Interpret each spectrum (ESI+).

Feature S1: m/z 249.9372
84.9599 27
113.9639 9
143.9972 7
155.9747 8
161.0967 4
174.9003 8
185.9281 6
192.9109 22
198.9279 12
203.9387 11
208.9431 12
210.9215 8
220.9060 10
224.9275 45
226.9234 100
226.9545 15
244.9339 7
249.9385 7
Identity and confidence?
Reads as inorganic or metal-containing ion. (p = 0.80). Observed at 470 s.

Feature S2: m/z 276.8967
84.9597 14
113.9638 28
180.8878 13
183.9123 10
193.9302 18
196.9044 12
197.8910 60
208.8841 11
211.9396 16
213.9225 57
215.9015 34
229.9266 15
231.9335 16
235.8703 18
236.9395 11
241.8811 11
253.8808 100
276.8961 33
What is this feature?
Reads as inorganic or metal-containing ion. (p = 0.80). Observed at 470 s.

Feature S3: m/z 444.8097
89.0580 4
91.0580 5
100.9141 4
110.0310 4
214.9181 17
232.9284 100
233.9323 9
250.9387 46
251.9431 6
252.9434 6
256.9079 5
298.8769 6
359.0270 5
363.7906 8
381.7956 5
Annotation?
Reads as inorganic or metal-containing ion. (p = 0.80). Observed at 471 s.

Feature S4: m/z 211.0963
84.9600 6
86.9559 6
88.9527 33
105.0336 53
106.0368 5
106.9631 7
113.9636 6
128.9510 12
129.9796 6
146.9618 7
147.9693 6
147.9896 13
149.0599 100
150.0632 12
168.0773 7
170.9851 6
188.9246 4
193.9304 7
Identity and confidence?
Likely formula C11H14O4 ([M+H]+, ion C11H15O4+). This scan alone may not settle the call. (p = 0.89). Observed at 471 s.
Peaks: m/z 105.0336 C7H5O+ | m/z 149.0599 C9H9O2+ loss of C2H6O2
Structure candidates for C11H14O4 [M+H]+, most likely first: 21% 2-(2-Hydroxyethoxy)ethyl benzoate, O=C(OCCOCCO)c1ccccc1 | 3% 2-(methoxymethoxy)ethyl benzoate, COCOCCOC(=O)c1ccccc1 | 76% other

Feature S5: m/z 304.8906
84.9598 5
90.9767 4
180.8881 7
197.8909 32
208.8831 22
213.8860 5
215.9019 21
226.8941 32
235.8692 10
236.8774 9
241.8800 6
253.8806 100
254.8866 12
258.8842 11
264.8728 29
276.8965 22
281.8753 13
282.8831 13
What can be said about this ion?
Reads as inorganic or metal-containing ion. (p = 0.80). Observed at 472 s.

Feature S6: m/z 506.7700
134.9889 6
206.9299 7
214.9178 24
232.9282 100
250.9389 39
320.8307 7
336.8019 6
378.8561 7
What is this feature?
Reads as inorganic or metal-containing ion. (p = 0.80). Observed at 472 s.

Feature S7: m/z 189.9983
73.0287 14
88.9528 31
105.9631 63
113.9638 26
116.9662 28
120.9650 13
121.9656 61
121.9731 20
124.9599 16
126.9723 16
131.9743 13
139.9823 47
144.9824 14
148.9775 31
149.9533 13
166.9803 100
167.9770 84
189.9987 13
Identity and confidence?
Reads as inorganic or metal-containing ion. (p = 0.80). Observed at 474 s.

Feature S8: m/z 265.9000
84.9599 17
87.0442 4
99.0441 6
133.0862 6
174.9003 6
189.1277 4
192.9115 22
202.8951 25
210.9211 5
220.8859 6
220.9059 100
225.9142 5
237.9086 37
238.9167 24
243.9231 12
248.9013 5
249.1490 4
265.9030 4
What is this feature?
Reads as inorganic or metal-containing ion. (p = 0.80). Observed at 474 s.

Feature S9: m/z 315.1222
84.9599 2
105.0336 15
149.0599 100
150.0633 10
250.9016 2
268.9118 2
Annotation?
[M+H]+ of C18H18O5, probably Diethylene glycol dibenzoate, O=C(OCCOCCOC(=O)c1ccccc1)c1ccccc1. (p = 0.84). Observed at 474 s.
Peaks: m/z 105.0336 C7H5O+ benzoyl | m/z 149.0599 C9H9O2+
Structure candidates for C18H18O5 [M+H]+, most likely first: 84% Diethylene glycol dibenzoate, O=C(OCCOCCOC(=O)c1ccccc1)c1ccccc1 | 16% other

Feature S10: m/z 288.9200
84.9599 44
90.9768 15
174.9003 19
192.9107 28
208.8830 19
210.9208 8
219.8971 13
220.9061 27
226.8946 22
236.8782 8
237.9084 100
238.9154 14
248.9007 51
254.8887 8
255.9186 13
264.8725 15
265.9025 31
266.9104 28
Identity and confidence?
Reads as inorganic or metal-containing ion. (p = 0.80). Observed at 475 s.

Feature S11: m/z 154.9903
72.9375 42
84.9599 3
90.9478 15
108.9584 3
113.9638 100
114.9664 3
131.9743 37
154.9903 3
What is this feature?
Reads as inorganic or metal-containing ion. (p = 0.80). Observed at 475 s.

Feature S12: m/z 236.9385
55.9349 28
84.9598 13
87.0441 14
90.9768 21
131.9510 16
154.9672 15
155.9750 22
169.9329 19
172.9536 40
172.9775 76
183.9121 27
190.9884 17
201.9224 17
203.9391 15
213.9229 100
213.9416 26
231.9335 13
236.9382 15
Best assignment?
Reads as inorganic or metal-containing ion. (p = 0.80). Observed at 475 s.

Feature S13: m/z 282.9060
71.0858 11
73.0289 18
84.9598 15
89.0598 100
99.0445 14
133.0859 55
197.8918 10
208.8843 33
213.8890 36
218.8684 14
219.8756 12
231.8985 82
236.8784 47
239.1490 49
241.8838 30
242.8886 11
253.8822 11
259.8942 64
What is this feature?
Reads as inorganic or metal-containing ion. This scan alone may not settle the call. (p = 0.52). Observed at 476 s.

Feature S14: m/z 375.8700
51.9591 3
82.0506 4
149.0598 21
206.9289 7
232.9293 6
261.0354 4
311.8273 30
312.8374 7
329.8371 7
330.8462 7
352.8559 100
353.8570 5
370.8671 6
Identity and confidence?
Reads as inorganic or metal-containing ion. (p = 0.80). Observed at 476 s.

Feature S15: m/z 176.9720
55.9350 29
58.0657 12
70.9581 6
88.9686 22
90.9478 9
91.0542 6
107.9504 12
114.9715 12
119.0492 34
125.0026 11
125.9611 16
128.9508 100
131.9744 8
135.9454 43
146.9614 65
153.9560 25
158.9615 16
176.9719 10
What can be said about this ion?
Reads as inorganic or metal-containing ion. (p = 0.80). Observed at 476 s.

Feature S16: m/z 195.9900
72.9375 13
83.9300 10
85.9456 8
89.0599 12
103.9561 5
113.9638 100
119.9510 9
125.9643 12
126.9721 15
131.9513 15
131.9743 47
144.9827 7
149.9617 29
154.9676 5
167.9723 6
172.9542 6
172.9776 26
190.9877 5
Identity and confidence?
Reads as inorganic or metal-containing ion. (p = 0.80). Observed at 476 s.

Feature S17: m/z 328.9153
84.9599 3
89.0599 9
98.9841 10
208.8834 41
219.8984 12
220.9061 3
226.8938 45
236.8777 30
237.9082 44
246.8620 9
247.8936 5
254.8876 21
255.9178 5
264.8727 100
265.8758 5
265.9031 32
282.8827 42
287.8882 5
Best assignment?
Reads as inorganic or metal-containing ion. (p = 0.80). Observed at 477 s.

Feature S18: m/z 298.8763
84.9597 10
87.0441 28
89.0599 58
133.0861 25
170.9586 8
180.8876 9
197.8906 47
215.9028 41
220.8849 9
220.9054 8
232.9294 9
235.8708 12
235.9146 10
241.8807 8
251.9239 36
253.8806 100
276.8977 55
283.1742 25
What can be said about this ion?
Reads as inorganic or metal-containing ion. (p = 0.80). Observed at 478 s.

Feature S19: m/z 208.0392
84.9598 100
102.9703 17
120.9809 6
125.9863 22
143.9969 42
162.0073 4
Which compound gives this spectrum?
Probably not a sample metabolite as such: calcium adduct ion, CaC7H10N3O2+. (p = 0.80). Observed at 478 s.

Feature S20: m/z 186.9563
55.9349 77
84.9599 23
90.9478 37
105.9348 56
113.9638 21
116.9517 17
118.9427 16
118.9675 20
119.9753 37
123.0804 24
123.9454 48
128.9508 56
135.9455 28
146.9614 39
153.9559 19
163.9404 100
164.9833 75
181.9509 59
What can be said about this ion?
Reads as inorganic or metal-containing ion. (p = 0.80). Observed at 481 s.

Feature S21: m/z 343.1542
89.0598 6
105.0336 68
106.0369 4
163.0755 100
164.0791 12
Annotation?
[M+H]+ of C20H22O5; best candidate, uncertain: Di(propylene glycol) dibenzoate, CC(COCC(C)OC(=O)c1ccccc1)OC(=O)c1ccccc1. Class: Benzene and substituted derivatives. (p = 0.61). Observed at 482 s.
Peaks: m/z 105.0336 C7H5O+ | m/z 163.0755 C10H11O2+
Structure candidates for C20H22O5 [M+H]+, most likely first: 61% Di(propylene glycol) dibenzoate, CC(COCC(C)OC(=O)c1ccccc1)OC(=O)c1ccccc1 | 11% 2-(2-benzoyloxypropoxy)propyl benzoate, CC(COC(=O)c1ccccc1)OCC(C)OC(=O)c1ccccc1 | 10% 3-(3-benzoyloxypropoxy)propyl benzoate, O=C(OCCCOCCCOC(=O)c1ccccc1)c1ccccc1 | 9% 2-(1-benzoyloxypropan-2-yloxy)propyl benzoate, CC(COC(=O)c1ccccc1)OC(C)COC(=O)c1ccccc1 | 9% other

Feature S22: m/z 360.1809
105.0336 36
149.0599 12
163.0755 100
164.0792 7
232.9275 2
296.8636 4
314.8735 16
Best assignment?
[M+NH4]+ of C20H22O5; best candidate, uncertain: Di(propylene glycol) dibenzoate, CC(COCC(C)OC(=O)c1ccccc1)OC(=O)c1ccccc1. Class: Benzene and substituted derivatives. (p = 0.61). Observed at 483 s.
Peaks: m/z 105.0336 C7H5O+ | m/z 149.0599 C9H9O2+ | m/z 163.0755 C10H11O2+
Structure candidates for C20H22O5 [M+NH4]+, most likely first: 61% Di(propylene glycol) dibenzoate, CC(COCC(C)OC(=O)c1ccccc1)OC(=O)c1ccccc1 | 14% 2-(2-benzoyloxypropoxy)propyl benzoate, CC(COC(=O)c1ccccc1)OCC(C)OC(=O)c1ccccc1 | 6% 2-(1-benzoyloxypropan-2-yloxy)propyl benzoate, CC(COC(=O)c1ccccc1)OC(C)COC(=O)c1ccccc1 | 4% 3-(3-benzoyloxypropoxy)propyl benzoate, O=C(OCCCOCCCOC(=O)c1ccccc1)c1ccccc1 | 15% other

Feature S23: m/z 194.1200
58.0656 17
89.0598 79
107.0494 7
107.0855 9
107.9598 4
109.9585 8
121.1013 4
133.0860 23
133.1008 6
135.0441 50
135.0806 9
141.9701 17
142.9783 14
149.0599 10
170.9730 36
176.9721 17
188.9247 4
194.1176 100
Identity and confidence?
Likely formula C11H15NO2 ([M+H]+, ion C11H16NO2+). (p = 0.85). Observed at 484 s.
Peaks: m/z 58.0656 C3H8N+ | m/z 107.0494 C7H7O+ loss of C4H9NO | m/z 107.0855 C8H11+ loss of C3H5NO2 | m/z 121.1013 C9H13+ loss of C2H3NO2 | m/z 133.1008 C10H13+ loss of CH3NO2 | m/z 135.0441 C8H7O2+ loss of C3H9N | m/z 135.0806 C9H11O+ loss of C2H5NO | m/z 149.0599 C9H9O2+ loss of C2H7N | m/z 194.1176 C11H16NO2+ (precursor)

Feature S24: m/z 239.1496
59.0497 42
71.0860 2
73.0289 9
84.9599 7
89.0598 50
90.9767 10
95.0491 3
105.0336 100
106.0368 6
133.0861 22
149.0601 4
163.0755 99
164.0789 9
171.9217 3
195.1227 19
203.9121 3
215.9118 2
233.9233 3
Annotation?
[M+H]+ of C10H22O6; a weak lead is pentaethylene glycol, OCCOCCOCCOCCOCCO or something close to it. Class: Organooxygen compounds. (p = 0.63). Observed at 484 s.
Peaks: m/z 59.0497 C3H7O+ | m/z 73.0289 C3H5O2+ | m/z 89.0598 C4H9O2+ | m/z 105.0336 C7H5O+ | m/z 133.0861 C6H13O3+ | m/z 195.1227 C8H19O5+ loss of C2H4O
Structure candidates for C10H22O6 [M+H]+, most likely first: 32% pentaethylene glycol, OCCOCCOCCOCCOCCO | 68% other

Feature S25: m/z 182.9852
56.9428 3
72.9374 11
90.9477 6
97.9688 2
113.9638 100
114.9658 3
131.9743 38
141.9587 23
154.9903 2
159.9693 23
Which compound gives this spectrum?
Reads as inorganic or metal-containing ion. (p = 0.80). Observed at 484 s.

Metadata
Organism or sample type: Homo sapiens
Mass spectrometer: Q Exactive
Method: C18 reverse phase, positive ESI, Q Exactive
Time: day 2
Extract: ethanol-water (9:1)
